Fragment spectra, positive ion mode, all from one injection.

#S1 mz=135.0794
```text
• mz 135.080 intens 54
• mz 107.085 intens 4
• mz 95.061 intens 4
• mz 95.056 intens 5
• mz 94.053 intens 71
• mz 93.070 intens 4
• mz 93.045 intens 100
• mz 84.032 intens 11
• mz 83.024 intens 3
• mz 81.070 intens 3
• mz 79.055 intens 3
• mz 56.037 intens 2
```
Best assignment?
Tentative composition C9H11O+. This ion alone may not settle the call. Much of the strong signal is not assigned to this ion. Eluted at 2 s.

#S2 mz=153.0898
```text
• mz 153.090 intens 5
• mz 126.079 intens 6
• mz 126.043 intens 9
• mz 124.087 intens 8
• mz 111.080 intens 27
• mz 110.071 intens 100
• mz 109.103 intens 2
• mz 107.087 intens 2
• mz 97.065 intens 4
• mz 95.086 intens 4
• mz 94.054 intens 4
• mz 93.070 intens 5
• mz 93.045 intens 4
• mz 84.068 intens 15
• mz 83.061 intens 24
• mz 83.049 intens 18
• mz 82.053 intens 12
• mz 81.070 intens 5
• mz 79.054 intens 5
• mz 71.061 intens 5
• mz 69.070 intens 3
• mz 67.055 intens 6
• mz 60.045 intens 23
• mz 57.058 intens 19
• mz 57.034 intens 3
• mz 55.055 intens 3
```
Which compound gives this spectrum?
Likely formula C9H12O2 ([M+H]+, ion C9H13O2+). Eluted at 3 s.

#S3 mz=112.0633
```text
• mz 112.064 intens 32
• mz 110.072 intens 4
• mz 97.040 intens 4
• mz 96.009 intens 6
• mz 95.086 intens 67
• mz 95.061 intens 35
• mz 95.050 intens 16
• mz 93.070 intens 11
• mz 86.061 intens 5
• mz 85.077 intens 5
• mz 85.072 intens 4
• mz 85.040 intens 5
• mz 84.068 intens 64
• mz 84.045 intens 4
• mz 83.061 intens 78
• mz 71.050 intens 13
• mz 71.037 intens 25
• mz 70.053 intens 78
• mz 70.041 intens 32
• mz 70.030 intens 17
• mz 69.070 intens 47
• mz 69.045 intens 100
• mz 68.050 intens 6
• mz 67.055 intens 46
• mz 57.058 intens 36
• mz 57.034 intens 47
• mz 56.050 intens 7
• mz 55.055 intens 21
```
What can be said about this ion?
Neutral losses: CO to 84.068, C2H2O to 70.053. Fragments with one fitting formula: 95.061 C5H7N2+, 83.061 C4H7N2+, 71.050 C4H7O+, 70.030 C3H4NO+, 69.045 C3H5N2+, 68.050 C4H6N+, 67.055 C5H7+, 57.034 C3H5O+, 56.050 C3H6N+, 55.055 C4H7+. Eluted at 3 s.

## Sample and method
Source: Mus musculus
Instrument: Q-Exactive
Preparation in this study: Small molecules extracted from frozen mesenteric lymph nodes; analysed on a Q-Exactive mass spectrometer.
Genotype: LDLR knockout
Latitude and longitude as deposited: 32.84 N, 117.26 W
Time: 4 weeks
Medium: high-fat diet
Treatment: IHH exposure in chamber
Material: mesenteric lymph node
Study: Mouse Mesenteric Lymph Node Metabolites
MassIVE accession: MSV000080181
